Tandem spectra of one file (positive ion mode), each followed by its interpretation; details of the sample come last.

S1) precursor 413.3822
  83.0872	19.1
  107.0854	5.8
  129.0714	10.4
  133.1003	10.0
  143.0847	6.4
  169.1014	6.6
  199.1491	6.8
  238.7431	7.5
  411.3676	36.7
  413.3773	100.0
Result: Low-mass fragments fit 169.1014 C13H13+, 143.0847 C11H11+, 133.1003 C10H13+, 107.0854 C8H11+. No confident formula. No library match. It comes off at 513 s.

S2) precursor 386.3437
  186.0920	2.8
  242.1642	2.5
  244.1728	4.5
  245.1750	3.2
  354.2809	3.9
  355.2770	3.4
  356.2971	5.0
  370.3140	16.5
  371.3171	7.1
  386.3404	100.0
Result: Ion formula probably C26H44NO+. This scan alone may not settle the call. It comes off at 530 s.

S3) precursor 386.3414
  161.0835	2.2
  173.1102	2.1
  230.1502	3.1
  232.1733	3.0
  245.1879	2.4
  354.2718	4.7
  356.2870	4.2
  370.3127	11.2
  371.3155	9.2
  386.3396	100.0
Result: Ion formula probably C26H44NO+. This scan alone may not settle the call. It comes off at 532 s.

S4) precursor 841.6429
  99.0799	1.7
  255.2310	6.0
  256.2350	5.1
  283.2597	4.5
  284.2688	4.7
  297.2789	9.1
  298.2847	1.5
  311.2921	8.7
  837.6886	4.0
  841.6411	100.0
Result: No confident formula. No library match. It comes off at 532 s.

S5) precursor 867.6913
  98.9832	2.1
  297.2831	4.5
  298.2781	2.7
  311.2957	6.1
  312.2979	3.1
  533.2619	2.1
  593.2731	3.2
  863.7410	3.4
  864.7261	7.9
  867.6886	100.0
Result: No confident formula. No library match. It comes off at 537 s.

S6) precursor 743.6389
  108.0855	1.3
  195.1231	1.0
  283.2634	100.0 (C18H35O2+)
  284.2641	17.1
  285.2691	1.1
  311.2943	99.3 (C20H39O2+)
  312.2966	16.1
  313.3022	3.8
Result: Ion formula probably C44H87O8+. It comes off at 541 s.
Ranked candidates for C44H86O8 [M+H]+: CCCCCCCCCCCCCCCCCC(=O)OCCOCCOCCOCCOCCOC(=O)CCCCCCCCCCCCCCC, p=0.45; not listed, p=0.55

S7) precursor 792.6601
  227.1985	12.4
  255.2318	89.6 (C16H31O2+)
  256.2370	11.7
  283.2638	100.0 (C18H35O2+)
  284.2668	21.4
  311.2962	16.6 (C20H39O2+)
  312.2962	5.8
  788.7013	15.5
  789.6975	21.8
  792.6547	54.6 (precursor)
Result: Likely formula C44H86O10 ([M+NH4]+, ion C44H90NO10+). Likely class: Glycerolipids. It comes off at 544 s.
Ranked candidates for C44H86O10 [M+NH4]+: CCCCCCCCCCCCCCCCCC(=O)OCCOCCOCCOCCOCCOCCOCCOC(=O)CCCCCCCCCCC, p=0.57; not listed, p=0.43

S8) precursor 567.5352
  97.1015	20.9 (C7H13+)
  265.2520	100.0 (C18H33O+)
  266.2576	22.9
  267.2663	27.4 (C18H35O+)
  282.2805	32.9
  283.2647	25.1 (C18H35O2+)
  285.2745	39.9
  286.2855	21.4
  303.2890	36.9 (C18H39O3+)
  310.3094	45.4
Result: Ion formula probably C36H71O4+. Likely class: Fatty Acyls. It comes off at 546 s.

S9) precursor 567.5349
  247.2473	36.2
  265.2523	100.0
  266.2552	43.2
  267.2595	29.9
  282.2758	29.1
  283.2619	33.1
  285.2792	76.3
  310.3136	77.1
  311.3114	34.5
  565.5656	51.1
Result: Ion formula probably C36H71O4+. Much of the strong signal is not assigned to this ion. It comes off at 547 s.

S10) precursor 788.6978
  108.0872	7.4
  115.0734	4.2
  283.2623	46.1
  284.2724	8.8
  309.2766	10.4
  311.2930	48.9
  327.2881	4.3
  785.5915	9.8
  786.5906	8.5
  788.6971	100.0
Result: No confident formula. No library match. It comes off at 547 s.

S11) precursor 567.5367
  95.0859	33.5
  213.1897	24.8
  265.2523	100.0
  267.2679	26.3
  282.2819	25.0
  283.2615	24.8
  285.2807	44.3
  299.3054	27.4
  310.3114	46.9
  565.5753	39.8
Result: Ion formula probably C36H71O4+. It comes off at 548 s.

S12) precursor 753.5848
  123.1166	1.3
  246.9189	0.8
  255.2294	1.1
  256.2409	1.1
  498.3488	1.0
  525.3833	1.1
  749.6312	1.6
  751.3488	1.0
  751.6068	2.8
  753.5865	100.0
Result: Ion formula probably C44H81O9+. This scan alone may not settle the call. It comes off at 551 s.

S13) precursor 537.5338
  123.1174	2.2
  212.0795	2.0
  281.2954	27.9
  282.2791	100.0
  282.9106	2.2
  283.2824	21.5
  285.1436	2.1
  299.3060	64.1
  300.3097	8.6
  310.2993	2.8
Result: Formula candidates: C34H69N2O2+ (score 0.31, explains 60%). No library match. It comes off at 560 s.

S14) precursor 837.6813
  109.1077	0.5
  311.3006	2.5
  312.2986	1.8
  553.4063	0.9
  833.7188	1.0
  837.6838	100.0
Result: Ion formula probably C48H94NaO9+. Another ion of the same compound would help confirm this. It comes off at 592 s.

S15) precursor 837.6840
  311.2166	0.5
  311.2950	3.6 (C20H39O2+)
  312.3001	0.9
  553.4091	0.6 (C30H58NaO7+)
  833.7352	1.1
  834.7203	0.5
  837.6837	100.0 (precursor)
Result: Ion formula probably C48H94NaO9+. It comes off at 593 s.
Ranked candidates for C48H94O9 [M+Na]+: CCCCCCCCCCCCCCCCCC(=O)OCCOCCOCCOCCOCCOCCOC(=O)CCCCCCCCCCCCCCCCC, p=0.48; not listed, p=0.52

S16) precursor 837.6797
  311.2944	3.6 (C20H39O2+)
  312.2981	2.2
  553.4094	0.9 (C30H58NaO7+)
  833.7311	0.8
  834.7294	0.5
  837.6794	100.0 (precursor)
Result: Ion formula probably C48H94NaO9+. It comes off at 596 s.
Ranked candidates for C48H94O9 [M+Na]+: CCCCCCCCCCCCCCCCCC(=O)OCCOCCOCCOCCOCCOCCOC(=O)CCCCCCCCCCCCCCCCC, p=0.48; not listed, p=0.52

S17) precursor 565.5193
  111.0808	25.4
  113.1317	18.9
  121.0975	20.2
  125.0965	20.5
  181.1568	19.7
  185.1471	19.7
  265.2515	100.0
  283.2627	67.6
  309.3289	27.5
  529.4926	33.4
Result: The ion is C36H69O4+. This scan alone may not settle the call. It comes off at 598 s.

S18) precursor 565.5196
  83.0853	23.9 (C6H11+)
  135.1152	15.1
  149.1320	15.6 (C11H17+)
  181.1599	10.3
  247.2405	18.5 (C18H31+)
  265.2508	100.0 (C18H33O+)
  266.2569	21.0
  283.2659	31.6
  284.2699	10.6
  310.3079	15.6
Result: The ion is C36H69O4+. Likely class: Fatty Acyls. This scan alone may not settle the call. It comes off at 600 s.

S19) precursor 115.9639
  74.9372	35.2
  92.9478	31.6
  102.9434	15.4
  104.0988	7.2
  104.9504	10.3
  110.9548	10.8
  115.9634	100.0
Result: Likely inorganic or metal-containing ion. It comes off at 611 s.

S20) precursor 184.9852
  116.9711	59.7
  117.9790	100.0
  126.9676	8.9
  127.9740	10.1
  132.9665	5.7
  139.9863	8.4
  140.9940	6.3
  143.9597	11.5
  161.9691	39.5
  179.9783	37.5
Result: Likely inorganic or metal-containing ion. It comes off at 612 s.

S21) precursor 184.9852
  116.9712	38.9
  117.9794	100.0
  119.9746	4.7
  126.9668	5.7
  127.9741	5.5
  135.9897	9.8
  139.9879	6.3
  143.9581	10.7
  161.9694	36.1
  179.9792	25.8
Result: Likely inorganic or metal-containing ion. It comes off at 612 s.

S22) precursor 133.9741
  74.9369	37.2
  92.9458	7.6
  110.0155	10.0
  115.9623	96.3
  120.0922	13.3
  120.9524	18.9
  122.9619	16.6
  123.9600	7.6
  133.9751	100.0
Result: Likely inorganic or metal-containing ion. It comes off at 613 s.

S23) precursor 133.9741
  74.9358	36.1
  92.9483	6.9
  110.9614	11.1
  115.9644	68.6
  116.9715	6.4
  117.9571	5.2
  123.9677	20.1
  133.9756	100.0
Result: Likely inorganic or metal-containing ion. It comes off at 613 s.

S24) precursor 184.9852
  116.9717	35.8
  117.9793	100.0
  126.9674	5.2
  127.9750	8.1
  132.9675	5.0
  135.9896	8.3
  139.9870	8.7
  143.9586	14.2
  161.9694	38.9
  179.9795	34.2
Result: Likely inorganic or metal-containing ion. It comes off at 614 s.

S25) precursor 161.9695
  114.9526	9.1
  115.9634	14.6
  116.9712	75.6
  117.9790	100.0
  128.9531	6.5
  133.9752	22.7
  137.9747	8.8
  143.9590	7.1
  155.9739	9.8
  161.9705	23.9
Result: Likely inorganic or metal-containing ion. It comes off at 614 s.

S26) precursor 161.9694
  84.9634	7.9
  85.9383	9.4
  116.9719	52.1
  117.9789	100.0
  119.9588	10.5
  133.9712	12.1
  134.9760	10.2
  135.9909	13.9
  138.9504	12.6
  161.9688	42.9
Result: Likely inorganic or metal-containing ion. It comes off at 615 s.

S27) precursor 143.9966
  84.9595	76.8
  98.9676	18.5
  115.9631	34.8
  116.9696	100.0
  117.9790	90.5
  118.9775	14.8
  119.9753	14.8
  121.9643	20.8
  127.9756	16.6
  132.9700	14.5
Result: Likely inorganic or metal-containing ion. It comes off at 616 s.

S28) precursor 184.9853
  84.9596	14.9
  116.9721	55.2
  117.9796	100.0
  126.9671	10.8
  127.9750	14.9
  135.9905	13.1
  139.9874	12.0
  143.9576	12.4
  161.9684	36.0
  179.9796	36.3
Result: Likely inorganic or metal-containing ion. It comes off at 617 s.

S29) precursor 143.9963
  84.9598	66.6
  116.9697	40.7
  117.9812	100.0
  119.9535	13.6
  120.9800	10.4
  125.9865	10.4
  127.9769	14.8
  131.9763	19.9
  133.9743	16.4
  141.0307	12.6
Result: Likely inorganic or metal-containing ion. It comes off at 617 s.

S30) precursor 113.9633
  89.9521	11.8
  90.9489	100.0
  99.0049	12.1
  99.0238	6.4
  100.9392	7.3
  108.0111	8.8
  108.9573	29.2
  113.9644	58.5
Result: Likely inorganic or metal-containing ion. It comes off at 618 s.

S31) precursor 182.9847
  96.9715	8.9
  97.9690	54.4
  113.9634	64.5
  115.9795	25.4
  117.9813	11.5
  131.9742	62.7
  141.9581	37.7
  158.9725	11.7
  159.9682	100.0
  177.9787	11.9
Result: Likely inorganic or metal-containing ion. It comes off at 618 s.

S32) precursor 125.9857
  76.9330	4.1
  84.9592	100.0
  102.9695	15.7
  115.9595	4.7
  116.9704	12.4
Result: Likely inorganic or metal-containing ion. This scan alone may not settle the call. It comes off at 618 s.

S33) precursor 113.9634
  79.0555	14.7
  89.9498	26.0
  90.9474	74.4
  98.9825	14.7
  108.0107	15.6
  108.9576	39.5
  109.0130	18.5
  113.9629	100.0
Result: Reads as iron adduct ion (FeC2H4NO+). This scan alone may not settle the call. It comes off at 619 s.

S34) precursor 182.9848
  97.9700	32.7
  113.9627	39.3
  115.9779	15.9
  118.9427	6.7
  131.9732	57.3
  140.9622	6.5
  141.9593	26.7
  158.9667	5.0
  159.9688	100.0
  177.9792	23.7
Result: Likely inorganic or metal-containing ion. It comes off at 619 s.

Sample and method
Species: Homo sapiens
Acquired on: maXis
Preparation in this study: Swab heads extracted with 90% ethanol, sonicated, dried and resuspended; RP-HPLC (Kinetex C18) with Bruker Impact HD qTOF, positive ESI, data-dependent MS/MS, 13 min gradient.
This injection: method: RP C18 LC-MS/MS positive, maXis qTOF; material: feces (swab extract); extract: 90% ethanol
Dataset: AMG 500 antibiotics 09222016
Accession: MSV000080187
